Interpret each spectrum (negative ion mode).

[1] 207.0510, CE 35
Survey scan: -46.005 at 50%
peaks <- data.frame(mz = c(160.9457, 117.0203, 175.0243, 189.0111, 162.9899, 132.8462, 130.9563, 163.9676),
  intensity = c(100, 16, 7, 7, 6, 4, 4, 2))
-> Ion formula probably C7H11O7-. This ion alone may not settle the call. Some main peaks are unassigned, so the spectrum may be mixed. It comes off at 16.4 min.

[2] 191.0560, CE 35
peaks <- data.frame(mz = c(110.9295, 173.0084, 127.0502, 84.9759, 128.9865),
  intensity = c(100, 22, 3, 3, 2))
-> Ion formula probably C7H11O6-. A better scan would help confirm this. Some main peaks are unassigned, so the spectrum may be mixed. The spectrum may be mixed. It comes off at 16.1 min.

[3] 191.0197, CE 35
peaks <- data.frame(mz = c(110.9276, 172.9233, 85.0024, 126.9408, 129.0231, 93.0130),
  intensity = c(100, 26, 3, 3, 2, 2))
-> Composition C6H7O7-; not identified further. A better scan would help confirm this. Some main peaks are unassigned, so the spectrum may be mixed. The spectrum may be mixed. It comes off at 16.1 min.

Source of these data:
Listed for the study as a whole: Petroselinum crispum, blank sample
Mass spectrometer: LTQ-FT (Thermo Fisher Scientific)
Sample: tissue: shoot; treatment: greenhouse grown; cultivar: Paramount; organism: Petroselinum crispum
Project: LC-MS analysis of parsley
